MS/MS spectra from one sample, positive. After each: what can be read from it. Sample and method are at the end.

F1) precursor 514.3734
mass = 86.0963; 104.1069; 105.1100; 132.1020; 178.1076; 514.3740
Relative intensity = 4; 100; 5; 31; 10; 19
assignment = -; C5H14NO+; -; C6H14NO2+; C7H16NO4+; C28H52NO7+ (precursor)
Call: Tentatively LDGCC 18:2, CCCCCC=CCC=CCCCCCCCC(=O)OCC(O)COC(OCC[N+](C)(C)C)C(=O)[O-] or a related isomer (C28H51NO7, [M+H]+). Likely class: Fatty Acyls. It comes off at 16.9 min.
Chance of each structure for C28H51NO7 [M+H]+: LDGCC 18:2, CCCCCC=CCC=CCCCCCCCC(=O)OCC(O)COC(OCC[N+](C)(C)C)C(=O)[O-], p=53%; none of these, p=47%

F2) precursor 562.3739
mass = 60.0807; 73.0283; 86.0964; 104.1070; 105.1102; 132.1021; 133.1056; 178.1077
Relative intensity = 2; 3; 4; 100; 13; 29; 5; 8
assignment = -; -; C5H12N+; C5H14NO+; -; C6H14NO2+; -; C7H16NO4+
Call: [M+H]+ of C32H51NO7; probably LDGCC 22:6, CCC=CCC=CCC=CCC=CCC=CCC=CCCC(=O)OCC(O)COC(OCC[N+](C)(C)C)C(=O)[O-] or a near isomer. It comes off at 16.9 min.
Chance of each structure for C32H51NO7 [M+H]+: LDGCC 22:6, CCC=CCC=CCC=CCC=CCC=CCC=CCCC(=O)OCC(O)COC(OCC[N+](C)(C)C)C(=O)[O-], p=80%; none of these, p=20%

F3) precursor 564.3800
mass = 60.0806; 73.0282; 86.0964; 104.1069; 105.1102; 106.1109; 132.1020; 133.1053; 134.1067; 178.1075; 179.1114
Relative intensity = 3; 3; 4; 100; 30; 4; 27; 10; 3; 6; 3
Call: Small ions: 132.1020 C6H14NO2+, 104.1069 C5H14NO+. Commonly read as 104.1069 (choline), though other structures fit. It comes off at 16.9 min.

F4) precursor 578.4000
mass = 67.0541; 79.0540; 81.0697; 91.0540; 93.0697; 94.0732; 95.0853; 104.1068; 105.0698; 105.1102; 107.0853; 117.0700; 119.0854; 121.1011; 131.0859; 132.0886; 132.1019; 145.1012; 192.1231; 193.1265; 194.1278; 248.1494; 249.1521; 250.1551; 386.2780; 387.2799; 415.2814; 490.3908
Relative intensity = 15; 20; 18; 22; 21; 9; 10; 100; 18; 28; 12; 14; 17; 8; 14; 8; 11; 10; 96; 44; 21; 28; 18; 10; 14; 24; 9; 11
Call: Small ions: 145.1012 C11H13+, 132.1019 C6H14NO2+, 131.0859 C10H11+, 121.1011 C9H13+, 119.0854 C9H11+, 117.0700 C9H9+, 107.0853 C8H11+, 105.0698 C8H9+, 104.1068 C5H14NO+, 95.0853 C7H11+, 93.0697 C7H9+, 91.0540 C7H7+, 81.0697 C6H9+, 79.0540 C6H7+, 67.0541 C5H7+. Commonly read as 104.1068 (choline), 91.0540 (benzyl or tropylium), though other structures fit. It comes off at 17.1 min.

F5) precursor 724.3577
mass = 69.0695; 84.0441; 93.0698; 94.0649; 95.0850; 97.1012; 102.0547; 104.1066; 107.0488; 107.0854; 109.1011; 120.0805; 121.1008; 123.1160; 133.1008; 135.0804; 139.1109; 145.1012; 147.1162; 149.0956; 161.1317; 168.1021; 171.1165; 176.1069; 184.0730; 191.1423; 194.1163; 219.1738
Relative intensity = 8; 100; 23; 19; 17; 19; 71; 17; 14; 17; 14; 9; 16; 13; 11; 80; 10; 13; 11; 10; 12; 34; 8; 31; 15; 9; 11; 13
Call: Tentative formulas, best first: C33H58NO14S+ 0.20. Small ions: 171.1165 C13H15+, 168.1021 C9H14NO2+, 149.0956 C10H13O+, 147.1162 C11H15+, 145.1012 C11H13+, 135.0804 C9H11O+, 133.1008 C10H13+, 121.1008 C9H13+, 120.0805 C8H10N+, 109.1011 C8H13+, 107.0854 C8H11+, 107.0488 C7H7O+, 104.1066 C5H14NO+, 102.0547 C4H8NO2+, 97.1012 C7H13+, 95.0850 C7H11+, 94.0649 C6H8N+, 93.0698 C7H9+, 84.0441 C4H6NO+, 69.0695 C5H9+. Commonly read as 104.1066 (choline), 84.0441 (glutamate or glutamine fragment), though other structures fit. It comes off at 17.3 min.

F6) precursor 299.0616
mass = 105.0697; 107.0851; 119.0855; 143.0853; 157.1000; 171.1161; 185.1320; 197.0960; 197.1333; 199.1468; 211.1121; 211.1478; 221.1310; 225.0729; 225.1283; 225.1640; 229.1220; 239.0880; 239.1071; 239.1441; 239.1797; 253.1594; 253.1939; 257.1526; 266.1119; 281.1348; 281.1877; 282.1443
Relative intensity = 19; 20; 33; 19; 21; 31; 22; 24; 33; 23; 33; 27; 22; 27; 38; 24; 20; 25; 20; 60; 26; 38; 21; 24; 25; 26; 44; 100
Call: No annotation. It comes off at 17.4 min.

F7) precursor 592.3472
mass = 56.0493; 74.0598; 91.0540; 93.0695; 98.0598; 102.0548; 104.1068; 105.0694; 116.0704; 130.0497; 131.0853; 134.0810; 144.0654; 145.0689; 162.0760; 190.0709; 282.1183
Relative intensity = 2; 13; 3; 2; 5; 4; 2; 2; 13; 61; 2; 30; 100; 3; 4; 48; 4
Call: Tentative formulas, best first: C32H50NO9+ 0.81. Small ions: 144.0654 C6H10NO3+, 134.0810 C5H12NO3+, 130.0497 C5H8NO3+, 116.0704 C5H10NO2+, 74.0598 C3H8NO+. It comes off at 17.5 min.

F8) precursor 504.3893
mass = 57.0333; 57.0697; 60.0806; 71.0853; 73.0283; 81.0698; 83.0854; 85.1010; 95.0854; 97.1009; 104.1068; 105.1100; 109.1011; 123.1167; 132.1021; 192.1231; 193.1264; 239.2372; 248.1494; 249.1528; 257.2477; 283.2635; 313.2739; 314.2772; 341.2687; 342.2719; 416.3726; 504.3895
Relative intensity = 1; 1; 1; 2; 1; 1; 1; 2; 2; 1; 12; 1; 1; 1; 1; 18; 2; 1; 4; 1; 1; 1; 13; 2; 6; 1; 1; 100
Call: Tentative formulas, best first: C27H54NO7+ 0.81. Assuming C27H54NO7+: fragment formulas: 416.3726 C24H50NO4+, 341.2687 C20H37O4+, 313.2739 C19H37O3+, 283.2635 C18H35O2+, 257.2477 C16H33O2+, 248.1494 C11H22NO5+, 239.2372 C16H31O+, 192.1231 C8H18NO4+, 109.1011 C8H13+, 95.0854 C7H11+, 85.1010 C6H13+, 83.0854 C6H11+, 81.0698 C6H9+, 73.0283 C3H5O2+, 71.0853 C5H11+, 57.0697 C4H9+. It comes off at 17.5 min.

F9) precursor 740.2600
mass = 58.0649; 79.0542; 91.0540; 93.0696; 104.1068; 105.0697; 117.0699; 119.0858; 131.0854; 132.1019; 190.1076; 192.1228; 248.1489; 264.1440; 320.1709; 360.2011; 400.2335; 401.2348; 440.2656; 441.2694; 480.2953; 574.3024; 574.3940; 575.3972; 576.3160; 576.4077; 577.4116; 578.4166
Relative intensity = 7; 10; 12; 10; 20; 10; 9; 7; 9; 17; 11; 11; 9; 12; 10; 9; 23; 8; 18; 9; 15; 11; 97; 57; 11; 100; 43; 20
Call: Small ions: 132.1019 C6H14NO2+, 131.0854 C10H11+, 119.0858 C9H11+, 117.0699 C9H9+, 105.0697 C8H9+, 104.1068 C5H14NO+, 93.0696 C7H9+, 91.0540 C7H7+, 79.0542 C6H7+, 58.0649 C3H8N+. Commonly read as 104.1068 (choline), though other structures fit. It comes off at 17.6 min.

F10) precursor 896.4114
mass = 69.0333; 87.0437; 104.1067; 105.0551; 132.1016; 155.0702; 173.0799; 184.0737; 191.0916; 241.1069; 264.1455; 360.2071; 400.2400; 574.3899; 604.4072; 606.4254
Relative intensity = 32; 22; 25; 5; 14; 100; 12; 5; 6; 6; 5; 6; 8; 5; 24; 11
assignment = C4H5O+; C4H7O2+; -; C4H9O3+; -; C8H11O3+; C8H13O4+; -; C8H15O5+; C12H17O5+; -; -; -; C37H52NO4+; C31H58NO10+; -
Call: Ion formula C40H66NO21+; adduct and structure open. This scan alone may not settle the call. It comes off at 17.7 min.

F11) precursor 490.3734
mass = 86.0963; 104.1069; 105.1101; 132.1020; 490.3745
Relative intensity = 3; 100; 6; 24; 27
assignment = -; C5H14NO+; -; C6H14NO2+; C26H52NO7+ (precursor)
Call: [M+H]+ of C26H51NO7; probably LDGCC 16:0, CCCCCCCCCCCCCCCC(=O)OCC(O)COC(OCC[N+](C)(C)C)C(=O)[O-] or a near isomer. It comes off at 17.7 min.
Chance of each structure for C26H51NO7 [M+H]+: LDGCC 16:0, CCCCCCCCCCCCCCCC(=O)OCC(O)COC(OCC[N+](C)(C)C)C(=O)[O-], p=84%; none of these, p=16%

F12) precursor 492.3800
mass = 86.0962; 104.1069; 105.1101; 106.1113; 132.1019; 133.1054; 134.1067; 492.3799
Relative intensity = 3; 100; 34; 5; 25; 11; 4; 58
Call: [M+H]+ of C26H51NO7; probably LDGCC 16:0, CCCCCCCCCCCCCCCC(=O)OCC(O)COC(OCC[N+](C)(C)C)C(=O)[O-] or a near isomer. What was isolated is the M+2 isotope of that ion. It comes off at 17.7 min.

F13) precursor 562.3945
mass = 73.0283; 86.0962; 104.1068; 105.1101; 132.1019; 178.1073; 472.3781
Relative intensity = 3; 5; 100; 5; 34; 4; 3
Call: Tentative formulas, best first: C29H56NO9+ 0.77. Assuming C29H56NO9+: peaks explained: 178.1073 C7H16NO4+, 132.1019 C6H14NO2+, 104.1068 C5H14NO+, 86.0962 C5H12N+. It comes off at 17.8 min.

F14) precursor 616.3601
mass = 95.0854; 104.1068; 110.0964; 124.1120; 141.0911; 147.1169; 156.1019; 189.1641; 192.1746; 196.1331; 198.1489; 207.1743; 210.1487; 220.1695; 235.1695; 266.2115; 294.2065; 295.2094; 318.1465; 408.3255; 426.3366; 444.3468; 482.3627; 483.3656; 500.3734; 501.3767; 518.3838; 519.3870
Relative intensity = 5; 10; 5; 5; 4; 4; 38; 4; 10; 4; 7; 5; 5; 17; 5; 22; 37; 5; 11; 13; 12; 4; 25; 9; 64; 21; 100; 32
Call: Neutral losses: H3PO4 to 518.3838. Small ions: 156.1019 C8H14NO2+, 110.0964 C7H12N+, 104.1068 C5H14NO+. It comes off at 17.8 min.

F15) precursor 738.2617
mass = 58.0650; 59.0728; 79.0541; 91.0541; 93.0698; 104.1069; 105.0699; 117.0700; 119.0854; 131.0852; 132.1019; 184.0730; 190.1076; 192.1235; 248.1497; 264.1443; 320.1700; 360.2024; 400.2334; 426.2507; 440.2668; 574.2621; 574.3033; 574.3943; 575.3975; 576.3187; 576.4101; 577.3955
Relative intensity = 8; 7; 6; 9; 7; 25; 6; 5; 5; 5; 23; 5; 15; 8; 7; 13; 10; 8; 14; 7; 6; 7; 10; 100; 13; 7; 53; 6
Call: Small ions: 132.1019 C6H14NO2+, 131.0852 C10H11+, 117.0700 C9H9+, 105.0699 C8H9+, 104.1069 C5H14NO+, 93.0698 C7H9+, 91.0541 C7H7+, 79.0541 C6H7+, 58.0650 C3H8N+. Commonly read as 104.1069 (choline), though other structures fit. It comes off at 17.8 min.

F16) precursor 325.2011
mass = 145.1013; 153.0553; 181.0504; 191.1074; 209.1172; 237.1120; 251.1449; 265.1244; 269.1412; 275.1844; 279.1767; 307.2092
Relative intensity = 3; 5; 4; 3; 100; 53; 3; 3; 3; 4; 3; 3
assignment = -; C8H9O3+; C9H9O4+; -; C12H17O3+; C13H17O4+ (loss of C5H12O); -; -; -; -; -; -
Call: Ion C18H29O5+, likely [M+H]+ of C18H28O5; structure open. It comes off at 17.9 min.

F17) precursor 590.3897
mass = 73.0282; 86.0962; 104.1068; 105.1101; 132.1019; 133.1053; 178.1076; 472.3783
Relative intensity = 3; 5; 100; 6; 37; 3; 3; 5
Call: Tentative formulas, best first: C30H56NO10+ 0.74. Small ions: 132.1019 C6H14NO2+, 104.1068 C5H14NO+. Commonly read as 104.1068 (choline), though other structures fit. It comes off at 17.9 min.

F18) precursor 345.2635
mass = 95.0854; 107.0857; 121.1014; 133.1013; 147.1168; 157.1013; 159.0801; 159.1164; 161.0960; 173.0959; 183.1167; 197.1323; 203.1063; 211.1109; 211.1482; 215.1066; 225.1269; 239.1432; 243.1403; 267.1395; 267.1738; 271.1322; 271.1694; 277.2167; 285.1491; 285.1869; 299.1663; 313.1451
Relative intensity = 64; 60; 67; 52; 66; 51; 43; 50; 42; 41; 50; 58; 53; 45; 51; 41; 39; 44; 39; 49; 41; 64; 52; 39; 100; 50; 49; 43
assignment = C7H11+; C8H11+; C9H13+; C10H13+; C11H15+; C12H13+; C11H11O+; C12H15+; C11H13O+; C12H13O+; C14H15+; -; -; -; -; -; -; -; -; -; -; -; -; C18H29O2+ (loss of CH8O3); -; -; -; -
Call: Ion C19H37O5+, likely [M+H]+ of C19H36O5; structure open. This scan alone may not settle the call. It comes off at 17.9 min.

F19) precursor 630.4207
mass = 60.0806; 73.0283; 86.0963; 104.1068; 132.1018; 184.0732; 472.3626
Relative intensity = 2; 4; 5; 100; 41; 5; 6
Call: Small ions: 132.1018 C6H14NO2+, 104.1068 C5H14NO+, 86.0963 C5H12N+. Commonly read as 104.1068 (choline), though other structures fit. It comes off at 18.0 min.

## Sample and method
Source given for the study: environmental samples
Instrument: Q Exactive
Preparation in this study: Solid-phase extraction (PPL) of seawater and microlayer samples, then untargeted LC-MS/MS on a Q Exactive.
Sample: material: total organic matter; setting: seaspray mesocosm; extract: solid-phase extraction (PPL)
Study: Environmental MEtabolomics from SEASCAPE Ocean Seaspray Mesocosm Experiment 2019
